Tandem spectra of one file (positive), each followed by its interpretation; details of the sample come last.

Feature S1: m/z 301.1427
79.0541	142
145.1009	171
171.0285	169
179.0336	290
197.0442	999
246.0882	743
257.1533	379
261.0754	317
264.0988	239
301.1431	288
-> Ion formula probably C18H21O4+. Estimated probability 0.78. RT = 339 s.
Fragment ions: 79.0541 C6H7+; 145.1009 C11H13+; 179.0336 C9H7O4+; 246.0882 C14H14O4+•; 257.1533 C17H21O2+ (CO2 lost); 301.1431 C18H21O4+ (precursor)

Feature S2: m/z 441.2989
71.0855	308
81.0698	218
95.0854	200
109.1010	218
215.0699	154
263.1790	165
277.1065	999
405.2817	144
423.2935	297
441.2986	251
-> Ion formula probably C28H41O4+. Estimated probability 0.81. RT = 343 s.
Fragment ions: 71.0855 C5H11+; 81.0698 C6H9+; 95.0854 C7H11+; 109.1010 C8H13+; 215.0699 C13H11O3+; 263.1790 C20H23+; 441.2986 C28H41O4+ (precursor)

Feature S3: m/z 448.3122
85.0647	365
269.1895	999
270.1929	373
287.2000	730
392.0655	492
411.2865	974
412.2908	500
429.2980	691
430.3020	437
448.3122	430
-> Ion formula probably C27H43O5+. What was isolated is the M+1 isotope of that ion. RT = 336 s

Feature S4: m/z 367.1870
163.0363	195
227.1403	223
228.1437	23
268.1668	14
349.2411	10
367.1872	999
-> Ion C21H28NaO4+, likely [M+Na]+ of C21H28O4; structure open. Estimated probability 0.90. RT = 340 s.
Fragment ions: 163.0363 C7H8NaO3+; 227.1403 C14H20NaO+; 367.1872 C21H28NaO4+ (precursor)
Possible structures for C21H28O4 [M+Na]+ (probability): 0.16 CC1CC(=O)C2=C(O1)OC1(C)CCC3C(C)(C)C=CC(=O)C3(C)C1C2; 0.09 CC1CC2=C(CC3C(C)(CCC4C(C)(C)C=CC(=O)C43C)O2)C(=O)O1; 0.05 CC(C=O)=CCCC(C)C1=CCC2(C)OC3=C(CC12)C(=O)CCC3O; 0.70 not listed

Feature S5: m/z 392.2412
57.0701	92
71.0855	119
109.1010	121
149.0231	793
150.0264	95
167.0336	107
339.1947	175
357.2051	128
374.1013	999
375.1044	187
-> Ion C22H34NO5+, likely [M+NH4]+ of C22H30O5; structure open. A better scan would help confirm this. Estimated probability 0.90. RT = 335 s.
Fragment ions: 57.0701 C4H9+; 71.0855 C5H11+; 109.1010 C8H13+; 149.0231 C8H5O3+; 167.0336 C8H7O4+; 339.1947 C22H27O3+ (2 H2O + NH3 lost); 357.2051 C22H29O4+ (H2O + NH3 lost)

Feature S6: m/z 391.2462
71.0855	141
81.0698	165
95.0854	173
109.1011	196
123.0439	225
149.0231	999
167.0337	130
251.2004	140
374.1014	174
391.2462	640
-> [M+H]+ of C23H34O5; best candidate, uncertain: ALFADOLONE (aDOLONE) ACETATE, BP STANDARD, CC(=O)OCC(=O)C1CCC2C3CCC4CC(O)CCC4(C)C3C(=O)CC12C. Estimated probability 0.57. RT = 339 s.
Fragment ions: 71.0855 C5H11+; 81.0698 C6H9+; 95.0854 C7H11+; 109.1011 C8H13+; 123.0439 C7H7O2+; 149.0231 C8H5O3+; 167.0337 C8H7O4+; 251.2004 C16H27O2+; 391.2462 C23H35O5+ (precursor)
Possible structures for C23H34O5 [M+H]+ (probability): 0.57 ALFADOLONE (aDOLONE) ACETATE, BP STANDARD, CC(=O)OCC(=O)C1CCC2C3CCC4CC(O)CCC4(C)C3C(=O)CC12C; 0.43 not listed

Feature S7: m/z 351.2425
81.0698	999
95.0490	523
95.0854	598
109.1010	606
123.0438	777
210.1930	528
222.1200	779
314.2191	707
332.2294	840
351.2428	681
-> Low-mass fragments fit 123.0438 C7H7O2+, 109.1010 C8H13+, 95.0854 C7H11+, 95.0490 C6H7O+, 81.0698 C6H9+. RT = 334 s

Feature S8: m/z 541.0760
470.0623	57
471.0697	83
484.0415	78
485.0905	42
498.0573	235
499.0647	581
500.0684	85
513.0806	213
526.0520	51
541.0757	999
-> Ion C29H17O11+, likely [M+H]+ of C29H16O11; structure open. Estimated probability 0.81. RT = 351 s.
Fragment ions: 471.0697 C26H15O9+ (C3H2O2 lost); 498.0573 C27H14O10+•; 499.0647 C27H15O10+ (C2H2O lost); 513.0806 C28H17O10+ (CO lost); 541.0757 C29H17O11+ (precursor)

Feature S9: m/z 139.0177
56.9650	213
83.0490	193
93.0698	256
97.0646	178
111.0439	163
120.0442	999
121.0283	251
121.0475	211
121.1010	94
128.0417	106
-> Likely calcium adduct ion: CaC4H7N2O+. A better scan would help confirm this. Estimated probability 0.77. RT = 350 s

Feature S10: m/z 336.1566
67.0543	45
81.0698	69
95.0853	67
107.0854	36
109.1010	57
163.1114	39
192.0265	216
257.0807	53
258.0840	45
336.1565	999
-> Low-mass fragments fit 163.1114 C11H15O+, 109.1010 C8H13+, 107.0854 C8H11+, 95.0853 C7H11+, 81.0698 C6H9+, 67.0543 C5H7+. RT = 338 s

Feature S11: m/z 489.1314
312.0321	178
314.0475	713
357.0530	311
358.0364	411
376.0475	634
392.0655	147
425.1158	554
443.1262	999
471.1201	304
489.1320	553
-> Likely iron adduct ion: FeC16H35NO10S+. Estimated probability 0.52. RT = 335 s

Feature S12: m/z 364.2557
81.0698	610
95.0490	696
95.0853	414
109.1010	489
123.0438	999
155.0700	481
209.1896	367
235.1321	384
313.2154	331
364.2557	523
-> Ion C22H35O4+, likely [M+H]+ of C22H34O4; structure open. What was isolated is the M+1 isotope of that ion. Estimated probability 0.77. RT = 344 s

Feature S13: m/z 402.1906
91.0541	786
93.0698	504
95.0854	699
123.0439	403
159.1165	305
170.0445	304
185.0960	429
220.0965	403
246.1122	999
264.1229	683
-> Ion formula probably C22H28NO6+. Estimated probability 0.85. RT = 347 s.
Fragment ions: 91.0541 C7H7+; 93.0698 C7H9+; 95.0854 C7H11+; 123.0439 C7H7O2+; 159.1165 C12H15+; 170.0445 C7H8NO4+; 185.0960 C13H13O+; 220.0965 C12H14NO3+; 246.1122 C14H16NO3+; 264.1229 C14H18NO4+
Possible structures for C22H27NO6 [M+H]+ (probability): 0.19 Tirandalydigin, CC(C=CC(O)=C1C(=O)CNC1=O)=CC(C)C1OC2(C)OC(C=CC23CO3)C1C; 0.81 not listed

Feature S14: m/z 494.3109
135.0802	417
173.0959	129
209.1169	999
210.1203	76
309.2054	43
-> Likely CCCCOCCOCC(O)COc1ccc(C(C)(C)c2ccc(OCC(O)CO)cc2)cc1 (C27H40O7, [M+NH4]+). Estimated probability 0.78. RT = 339 s.
Fragment ions: 135.0802 C9H11O+; 173.0959 C12H13O+; 209.1169 C12H17O3+; 309.2054 C18H29O4+
Possible structures for C27H40O7 [M+NH4]+ (probability): 0.78 CCCCOCCOCC(O)COc1ccc(C(C)(C)c2ccc(OCC(O)CO)cc2)cc1; 0.22 not listed

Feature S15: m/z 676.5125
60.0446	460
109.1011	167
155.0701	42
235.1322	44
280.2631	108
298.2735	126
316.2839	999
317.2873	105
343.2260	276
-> Formula candidates: C40H70NO7+ (91% of fragment height). The first would be C40H69NO7 as [M+H]+. Assuming C40H70NO7+: assigned ions: 343.2260 C22H31O3+, 316.2839 C18H38NO3+, 298.2735 C18H36NO2+, 280.2631 C18H34NO+, 235.1322 C14H19O3+, 155.0701 C8H11O3+, 109.1011 C8H13+, 60.0446 C2H6NO+. RT = 338 s

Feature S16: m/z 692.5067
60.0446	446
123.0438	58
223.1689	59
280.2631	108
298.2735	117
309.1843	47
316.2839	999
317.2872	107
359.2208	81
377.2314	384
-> Formula candidates: C40H70NO8+ (95% of fragment height); C38H71NNaO8+ (95% of fragment height). Low-mass fragments fit 123.0438 C7H7O2+, 60.0446 C2H6NO+. RT = 340 s

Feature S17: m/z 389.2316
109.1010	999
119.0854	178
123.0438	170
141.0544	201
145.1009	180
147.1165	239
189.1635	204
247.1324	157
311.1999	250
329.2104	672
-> Ion C23H33O5+, likely [M+H]+ of C23H32O5; structure open. Estimated probability 0.81. RT = 338 s.
Fragment ions: 109.1010 C8H13+; 119.0854 C9H11+; 123.0438 C7H7O2+; 141.0544 C7H9O3+; 145.1009 C11H13+; 147.1165 C11H15+; 189.1635 C14H21+; 247.1324 C15H19O3+; 311.1999 C21H27O2+ (C2H6O3 lost); 329.2104 C21H29O3+ (C2H4O2 lost)

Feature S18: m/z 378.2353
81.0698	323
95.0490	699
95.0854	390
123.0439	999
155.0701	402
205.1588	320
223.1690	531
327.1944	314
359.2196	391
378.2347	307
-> Formula candidates: C18H33N3NaO4+ (77% of fragment height). Low-mass fragments fit 155.0701 C8H11O3+, 123.0439 C7H7O2+, 95.0854 C7H11+, 95.0490 C6H7O+, 81.0698 C6H9+. RT = 333 s

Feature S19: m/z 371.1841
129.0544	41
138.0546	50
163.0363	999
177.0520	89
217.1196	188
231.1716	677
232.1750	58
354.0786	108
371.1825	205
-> Ion C20H28NaO5+, likely [M+Na]+ of C20H28O5; structure open. Estimated probability 0.88. RT = 333 s.
Fragment ions: 129.0544 C6H9O3+; 163.0363 C7H8NaO3+; 177.0520 C8H10NaO3+; 217.1196 C12H18NaO2+; 231.1716 C14H24NaO+; 371.1825 C20H28NaO5+ (precursor)

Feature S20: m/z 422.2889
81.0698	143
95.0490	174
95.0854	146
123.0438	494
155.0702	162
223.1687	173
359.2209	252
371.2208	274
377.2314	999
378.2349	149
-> Ion C24H40NO5+, likely [M+NH4]+ of C24H36O5; structure open. Estimated probability 0.87. RT = 340 s.
Fragment ions: 81.0698 C6H9+; 95.0490 C6H7O+; 95.0854 C7H11+; 123.0438 C7H7O2+; 155.0702 C8H11O3+; 223.1687 C14H23O2+; 359.2209 C22H31O4+ (C2H9NO lost); 377.2314 C22H33O5+ (C2H7N lost)

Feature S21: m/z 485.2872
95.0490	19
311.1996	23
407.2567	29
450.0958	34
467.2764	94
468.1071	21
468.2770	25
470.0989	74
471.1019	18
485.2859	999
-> Ion C27H42NaO6+, likely [M+Na]+ of C27H42O6; structure open. Estimated probability 0.75. RT = 350 s.
Fragment ions: 95.0490 C6H7O+; 311.1996 C21H27O2+; 407.2567 C27H35O3+ (H7NaO3 lost); 467.2764 C27H40NaO5+ (H2O lost); 485.2859 C27H42NaO6+ (precursor)

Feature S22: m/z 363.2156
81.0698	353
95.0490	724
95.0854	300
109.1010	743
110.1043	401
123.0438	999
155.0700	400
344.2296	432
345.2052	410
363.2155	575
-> Ion C21H31O5+, likely [M+H]+ of C21H30O5; structure open. Estimated probability 0.87. RT = 336 s.
Fragment ions: 81.0698 C6H9+; 95.0490 C6H7O+; 95.0854 C7H11+; 109.1010 C8H13+; 123.0438 C7H7O2+; 155.0700 C8H11O3+; 345.2052 C21H29O4+ (H2O lost); 363.2155 C21H31O5+ (precursor)

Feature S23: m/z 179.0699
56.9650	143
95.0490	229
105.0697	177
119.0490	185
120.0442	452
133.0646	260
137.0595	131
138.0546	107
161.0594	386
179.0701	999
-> Ion C10H11O3+, likely [M+H]+ of C10H10O3; structure open. Estimated probability 0.88. RT = 349 s.
Fragment ions: 95.0490 C6H7O+ (C4H4O2 lost); 105.0697 C8H9+ (C2H2O3 lost); 119.0490 C8H7O+ (C2H4O2 lost); 133.0646 C9H9O+ (CH2O2 lost); 137.0595 C8H9O2+ (C2H2O lost); 161.0594 C10H9O2+ (H2O lost); 179.0701 C10H11O3+ (precursor)

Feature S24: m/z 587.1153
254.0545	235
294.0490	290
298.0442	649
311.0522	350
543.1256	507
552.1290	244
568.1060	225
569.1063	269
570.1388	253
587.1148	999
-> Ion formula probably C29H24NaO12+. This ion alone may not settle the call. Estimated probability 0.64. RT = 338 s.
Fragment ions: 254.0545 C13H11NaO4+•; 294.0490 C15H11NaO5+•; 298.0442 C14H11NaO6+•; 311.0522 C15H12NaO6+; 543.1256 C28H24NaO10+ (CO2 lost); 569.1063 C29H22NaO11+ (H2O lost); 587.1148 C29H24NaO12+ (precursor)

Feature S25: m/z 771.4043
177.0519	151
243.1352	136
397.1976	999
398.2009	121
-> Ion formula probably C44H60NaO10+. Estimated probability 0.66. RT = 334 s.
Fragment ions: 177.0519 C8H10NaO3+; 243.1352 C14H20NaO2+; 397.1976 C22H30NaO5+

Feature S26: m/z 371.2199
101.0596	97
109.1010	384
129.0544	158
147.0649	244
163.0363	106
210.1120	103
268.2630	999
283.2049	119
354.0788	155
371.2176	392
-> Ion formula probably C21H32NaO4+. A better scan would help confirm this. RT = 348 s

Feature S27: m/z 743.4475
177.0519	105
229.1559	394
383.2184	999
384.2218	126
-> Ion formula probably C44H64NaO8+. Estimated probability 0.81. RT = 336 s.
Fragment ions: 177.0519 C8H10NaO3+; 229.1559 C14H22NaO+; 383.2184 C22H32NaO4+

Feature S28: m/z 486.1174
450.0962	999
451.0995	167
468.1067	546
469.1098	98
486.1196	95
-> Ion C27H20NO8+, likely [M+H]+ of C27H19NO8; structure open. Estimated probability 0.86. RT = 340 s.
Fragment ions: 450.0962 C27H16NO6+ (2 H2O lost); 468.1067 C27H18NO7+ (H2O lost); 486.1196 C27H20NO8+ (precursor)
Possible structures for C27H19NO8 [M+H]+ (probability): 0.23 Tiancimycin A, COc1ccc2c(c1O)C(=O)c1c3c(cc(O)c1C2=O)C12OC1(C(C)O)C(C#CC=CC#CC2O)N3; 0.03 CC(O)C12OC13c1cc(O)c4c(c1NC2C#CC=CC#CC3O)C(=O)c1c(ccc(CO)c1O)C4=O; 0.74 not listed

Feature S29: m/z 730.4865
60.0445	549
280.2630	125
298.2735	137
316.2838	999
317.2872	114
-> Formula candidates: C42H68NO9+ (88% of fragment height). The first would be C42H67NO9 as [M+H]+. Assuming C42H68NO9+: fragment formulas: 316.2838 C18H38NO3+, 298.2735 C18H36NO2+, 280.2630 C18H34NO+, 60.0445 C2H6NO+. RT = 345 s

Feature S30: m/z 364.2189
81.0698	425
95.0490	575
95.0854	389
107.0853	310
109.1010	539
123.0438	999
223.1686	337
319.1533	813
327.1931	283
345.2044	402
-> Ion formula probably C21H31O5+. What was isolated is the M+1 isotope of that ion. Estimated probability 0.69. RT = 337 s

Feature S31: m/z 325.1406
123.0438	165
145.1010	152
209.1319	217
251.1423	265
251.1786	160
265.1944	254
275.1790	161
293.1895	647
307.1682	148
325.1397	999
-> Ion C18H22NaO4+, likely [M+Na]+ of C18H22O4; structure open. This ion alone may not settle the call. Estimated probability 0.86. RT = 336 s.
Fragment ions: 123.0438 C7H7O2+; 145.1010 C11H13+; 209.1319 C16H17+; 251.1423 C18H19O+ (H3NaO3 lost); 325.1397 C18H22NaO4+ (precursor)

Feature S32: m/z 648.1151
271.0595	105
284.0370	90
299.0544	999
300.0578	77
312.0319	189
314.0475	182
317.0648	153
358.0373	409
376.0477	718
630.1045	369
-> Formula candidates: C21H31NO20P+ (97% of fragment height). Precursor loses H2O to 630.1045. RT = 341 s

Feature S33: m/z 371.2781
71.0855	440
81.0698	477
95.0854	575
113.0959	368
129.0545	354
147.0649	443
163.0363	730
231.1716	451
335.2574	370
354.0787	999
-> Ion C21H39O5+, likely [M+H]+ of C21H38O5; structure open. Estimated probability 0.77. RT = 339 s.
Fragment ions: 71.0855 C5H11+; 81.0698 C6H9+; 95.0854 C7H11+; 113.0959 C7H13O+; 129.0545 C6H9O3+; 147.0649 C6H11O4+; 335.2574 C21H35O3+ (2 H2O lost)

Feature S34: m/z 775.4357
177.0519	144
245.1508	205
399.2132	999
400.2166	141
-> Ion formula probably C44H64NaO10+. This ion alone may not settle the call. Estimated probability 0.74. RT = 341 s.
Fragment ions: 177.0519 C8H10NaO3+; 245.1508 C14H22NaO2+; 399.2132 C22H32NaO5+

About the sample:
Sample origin: Alternaria
Instrument: Q Exactive
Run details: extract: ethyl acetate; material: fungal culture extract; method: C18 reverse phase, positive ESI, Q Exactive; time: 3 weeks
Project: Chemical and Genetic Fungal Diversity
